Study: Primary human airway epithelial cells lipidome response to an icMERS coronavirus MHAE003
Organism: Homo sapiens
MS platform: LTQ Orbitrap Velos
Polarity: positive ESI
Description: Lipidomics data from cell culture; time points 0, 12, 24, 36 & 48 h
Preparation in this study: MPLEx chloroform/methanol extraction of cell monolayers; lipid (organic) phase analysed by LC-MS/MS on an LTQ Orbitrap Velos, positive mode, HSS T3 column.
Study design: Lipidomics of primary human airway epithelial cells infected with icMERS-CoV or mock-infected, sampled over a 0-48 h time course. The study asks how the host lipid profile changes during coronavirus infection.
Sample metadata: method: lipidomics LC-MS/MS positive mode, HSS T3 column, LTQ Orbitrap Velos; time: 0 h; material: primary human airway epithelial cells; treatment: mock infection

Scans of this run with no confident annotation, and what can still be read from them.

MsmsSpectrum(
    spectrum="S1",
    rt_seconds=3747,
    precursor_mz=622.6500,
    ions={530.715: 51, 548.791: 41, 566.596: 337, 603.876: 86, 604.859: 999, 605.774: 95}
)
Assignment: Reads as inorganic or metal-containing ion. This scan alone may not settle the call.

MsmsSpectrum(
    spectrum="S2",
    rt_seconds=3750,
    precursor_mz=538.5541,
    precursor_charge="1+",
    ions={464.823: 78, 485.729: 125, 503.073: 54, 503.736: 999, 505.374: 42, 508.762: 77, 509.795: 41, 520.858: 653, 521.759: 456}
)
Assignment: Ion formula C35H72NO2+; adduct and structure open. This scan alone may not settle the call.

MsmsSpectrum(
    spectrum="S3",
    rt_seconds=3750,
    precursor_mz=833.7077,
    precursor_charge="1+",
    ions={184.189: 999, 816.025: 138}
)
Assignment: Ion formula probably C47H98N2O7P+. This scan alone may not settle the call. Much of the strong signal is not assigned to this ion.

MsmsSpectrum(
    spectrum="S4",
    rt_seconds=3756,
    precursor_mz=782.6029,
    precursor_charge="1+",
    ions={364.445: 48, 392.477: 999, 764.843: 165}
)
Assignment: Ion formula probably C45H85NO7P+. Much of the strong signal is not assigned to this ion.

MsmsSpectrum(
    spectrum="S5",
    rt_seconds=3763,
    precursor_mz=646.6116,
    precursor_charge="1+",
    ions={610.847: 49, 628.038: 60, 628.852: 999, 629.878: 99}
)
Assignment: Ion formula probably C42H80NO3+. This scan alone may not settle the call. Much of the strong signal is not assigned to this ion.

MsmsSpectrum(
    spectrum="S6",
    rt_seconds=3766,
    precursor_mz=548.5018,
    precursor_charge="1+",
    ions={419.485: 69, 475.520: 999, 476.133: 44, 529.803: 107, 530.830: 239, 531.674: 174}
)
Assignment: Reads as inorganic or metal-containing ion. This scan alone may not settle the call.

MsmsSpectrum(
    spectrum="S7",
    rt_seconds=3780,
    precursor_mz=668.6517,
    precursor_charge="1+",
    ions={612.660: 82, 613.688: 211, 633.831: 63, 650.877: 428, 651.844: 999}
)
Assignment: Ion formula C42H86NO4+; adduct and structure open. This scan alone may not settle the call. Much of the strong signal is not assigned to this ion.

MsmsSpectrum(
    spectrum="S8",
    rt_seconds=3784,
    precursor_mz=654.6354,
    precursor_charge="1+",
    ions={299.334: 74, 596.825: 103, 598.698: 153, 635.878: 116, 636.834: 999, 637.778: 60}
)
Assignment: Ion formula probably C41H84NO4+. This scan alone may not settle the call. Much of the strong signal is not assigned to this ion.

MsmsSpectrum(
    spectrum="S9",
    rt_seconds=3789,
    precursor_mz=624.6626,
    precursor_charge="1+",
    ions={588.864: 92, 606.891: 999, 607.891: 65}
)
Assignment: Ion formula probably C41H86NO2+.

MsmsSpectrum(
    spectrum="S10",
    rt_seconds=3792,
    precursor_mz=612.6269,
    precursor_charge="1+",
    ions={296.331: (141, "C20H42N+"), 300.325: (90, "C19H42NO+"), 324.362: (227, "C22H46N+"), 342.336: (496, "C21H44NO2+"), 352.393: (179, "C24H50N+"), 370.367: (999, "C23H48NO2+"), 384.383: (74, "C24H50NO2+"), 398.399: (907, "C25H52NO2+"), 412.414: (100, "C26H54NO2+"), 426.430: (123, "C27H56NO2+ loss of C12H26O"), 440.445: (83, "C28H58NO2+ loss of C11H24O"), 578.622: 122, 594.616: (76, "C39H80NO2+ loss of H2O"), 612.628: (954, "C39H82NO3+ (precursor)")}
)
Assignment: Ion formula probably C39H82NO3+.

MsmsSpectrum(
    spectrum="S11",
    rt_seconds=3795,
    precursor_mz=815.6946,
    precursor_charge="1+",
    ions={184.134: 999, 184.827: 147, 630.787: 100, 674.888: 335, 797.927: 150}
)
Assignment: Ion formula probably C47H96N2O6P+. This scan alone may not settle the call.

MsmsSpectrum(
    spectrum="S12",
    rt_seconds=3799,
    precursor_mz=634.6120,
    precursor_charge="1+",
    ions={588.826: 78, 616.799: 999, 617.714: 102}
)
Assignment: Ion formula probably C41H80NO3+. This scan alone may not settle the call.

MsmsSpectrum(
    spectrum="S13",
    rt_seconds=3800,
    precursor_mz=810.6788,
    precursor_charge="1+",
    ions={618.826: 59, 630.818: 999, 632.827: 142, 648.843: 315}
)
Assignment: Ion formula probably C48H92NO8+. Much of the strong signal is not assigned to this ion.

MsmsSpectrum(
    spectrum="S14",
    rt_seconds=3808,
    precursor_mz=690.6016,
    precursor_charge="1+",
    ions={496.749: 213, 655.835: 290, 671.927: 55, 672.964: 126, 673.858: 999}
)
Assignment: Ion formula C43H80NO5+; adduct and structure open. This scan alone may not settle the call. Much of the strong signal is not assigned to this ion.

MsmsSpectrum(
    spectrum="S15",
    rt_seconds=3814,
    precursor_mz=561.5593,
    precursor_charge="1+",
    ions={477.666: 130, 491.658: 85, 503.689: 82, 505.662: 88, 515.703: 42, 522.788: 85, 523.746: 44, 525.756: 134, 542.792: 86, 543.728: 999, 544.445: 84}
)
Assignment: Ion formula probably C38H73O2+. This scan alone may not settle the call.

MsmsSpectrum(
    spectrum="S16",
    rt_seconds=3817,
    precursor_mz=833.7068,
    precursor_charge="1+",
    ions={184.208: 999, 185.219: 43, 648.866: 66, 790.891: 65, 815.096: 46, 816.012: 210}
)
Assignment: Ion formula probably C47H98N2O7P+. This scan alone may not settle the call.

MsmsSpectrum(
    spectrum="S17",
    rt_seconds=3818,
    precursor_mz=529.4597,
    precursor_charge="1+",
    ions={135.080: (41, "C9H11O+"), 147.044: (215, "C9H7O2+"), 165.054: (999, "C9H9O3+"), 175.111: (127, "C12H15O+"), 203.106: (216, "C13H15O2+"), 221.117: (790, "C13H17O3+"), 259.169: (476, "C17H23O2+")}
)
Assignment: [M+H]+ of C35H60O3; a weak lead is CCCCCCCCCCCCCCCCCCOC(=O)C=Cc1cc(C(C)(C)C)c(O)c(C(C)(C)C)c1 or something close to it. Class: Fatty Acyls.
Ranked candidates for C35H60O3 [M+H]+: 0.70 CCCCCCCCCCCCCCCCCCOC(=O)C=Cc1cc(C(C)(C)C)c(O)c(C(C)(C)C)c1 | 0.30 not listed

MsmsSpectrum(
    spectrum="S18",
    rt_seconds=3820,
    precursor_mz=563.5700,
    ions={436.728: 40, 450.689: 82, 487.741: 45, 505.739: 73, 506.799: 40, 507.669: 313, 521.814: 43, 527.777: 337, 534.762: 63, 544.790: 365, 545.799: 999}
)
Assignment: Ion formula probably C38H75O2+. This scan alone may not settle the call.

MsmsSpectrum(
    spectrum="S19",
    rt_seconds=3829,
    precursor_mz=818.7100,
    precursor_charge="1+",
    ions={184.170: (999, "C11H22NO+"), 185.190: (373, "C12H25O+"), 186.136: 241, 186.986: 40, 563.283: 104, 633.822: 453, 800.979: 388, 801.936: 46}
)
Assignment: Ion formula probably C46H97N3O6P+. This scan alone may not settle the call.

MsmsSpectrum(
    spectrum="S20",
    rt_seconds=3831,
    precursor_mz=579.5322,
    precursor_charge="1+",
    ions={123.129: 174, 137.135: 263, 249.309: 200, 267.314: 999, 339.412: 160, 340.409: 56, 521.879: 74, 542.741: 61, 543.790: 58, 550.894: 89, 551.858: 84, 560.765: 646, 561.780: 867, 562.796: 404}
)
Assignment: Ion formula C37H71O4+; adduct and structure open. This scan alone may not settle the call.

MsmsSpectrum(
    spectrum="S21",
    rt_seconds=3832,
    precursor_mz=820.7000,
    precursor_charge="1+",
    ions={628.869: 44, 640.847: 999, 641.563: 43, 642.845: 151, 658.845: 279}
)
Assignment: Ion formula C50H94NO7+; adduct and structure open. This scan alone may not settle the call. Much of the strong signal is not assigned to this ion.

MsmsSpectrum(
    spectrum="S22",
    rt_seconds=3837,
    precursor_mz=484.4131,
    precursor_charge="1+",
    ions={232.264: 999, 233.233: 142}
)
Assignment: Ion formula probably C32H54NO2+. This scan alone may not settle the call.

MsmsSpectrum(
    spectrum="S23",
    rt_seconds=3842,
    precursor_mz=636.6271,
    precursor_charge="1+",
    ions={183.174: (45, "C12H23O+"), 266.284: (168, "C18H36N+"), 281.247: (46, "C18H33O2+"), 284.294: (325, "C18H38NO+"), 302.305: (77, "C18H40NO2+"), 600.606: (68, "C41H78NO+ loss of 2 H2O"), 618.616: (999, "C41H80NO2+ loss of H2O")}
)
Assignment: A weak lead: Cer 41:1;O2, C41H81NO3, [M+H]+.

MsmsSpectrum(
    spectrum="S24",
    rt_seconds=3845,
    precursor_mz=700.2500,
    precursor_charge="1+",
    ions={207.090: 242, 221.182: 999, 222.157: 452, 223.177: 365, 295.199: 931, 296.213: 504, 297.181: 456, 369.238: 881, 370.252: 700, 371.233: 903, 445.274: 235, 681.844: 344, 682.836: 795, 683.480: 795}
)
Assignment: Reads as siloxane background ion. This scan alone may not settle the call.

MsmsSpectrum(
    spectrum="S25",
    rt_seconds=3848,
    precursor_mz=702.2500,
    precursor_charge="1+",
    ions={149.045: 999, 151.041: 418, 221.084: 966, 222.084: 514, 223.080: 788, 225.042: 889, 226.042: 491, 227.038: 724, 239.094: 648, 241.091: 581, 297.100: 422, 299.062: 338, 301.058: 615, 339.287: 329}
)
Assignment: Unassigned.

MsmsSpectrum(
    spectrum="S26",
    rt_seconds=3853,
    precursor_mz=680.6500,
    ions={264.268: (174, "C18H34N+"), 265.252: (70, "C18H33O+"), 282.278: (315, "C18H36NO+"), 300.289: (361, "C18H38NO2+"), 318.299: (166, "C18H40NO3+"), 644.632: (143, "C43H82NO2+ loss of 2 H2O"), 662.642: (999, "C43H84NO3+ loss of H2O")}
)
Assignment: A weak lead: Cer 43:1;O3, C43H85NO4, [M+H]+.

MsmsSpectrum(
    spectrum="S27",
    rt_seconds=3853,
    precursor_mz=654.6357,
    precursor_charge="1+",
    ions={95.085: (67, "C7H11+"), 109.101: (44, "C8H13+"), 252.268: (62, "C17H34N+"), 264.268: (477, "C18H34N+"), 265.252: (180, "C18H33O+"), 282.279: (771, "C18H36NO+"), 300.289: (780, "C18H38NO2+"), 318.300: (299, "C18H40NO3+"), 354.372: (219, "C23H48NO+"), 523.563: 41, 596.595: (47, "C38H78NO3+ loss of C3H6O"), 618.616: (232, "C41H80NO2+ loss of 2 H2O"), 636.627: (999, "C41H82NO3+ loss of H2O")}
)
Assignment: Likely the lipid Cer 41:0;O3 (C41H83NO4, [M+H]+).

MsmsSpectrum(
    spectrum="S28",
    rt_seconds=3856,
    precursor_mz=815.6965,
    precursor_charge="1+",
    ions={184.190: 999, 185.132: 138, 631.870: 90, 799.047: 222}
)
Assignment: Ion formula probably C47H96N2O6P+. Much of the strong signal is not assigned to this ion.

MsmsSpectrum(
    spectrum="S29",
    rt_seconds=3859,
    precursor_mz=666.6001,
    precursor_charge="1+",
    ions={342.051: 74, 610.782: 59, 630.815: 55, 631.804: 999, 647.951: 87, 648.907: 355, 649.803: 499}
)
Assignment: Ion formula C41H80NO5+; adduct and structure open. This scan alone may not settle the call. Much of the strong signal is not assigned to this ion.
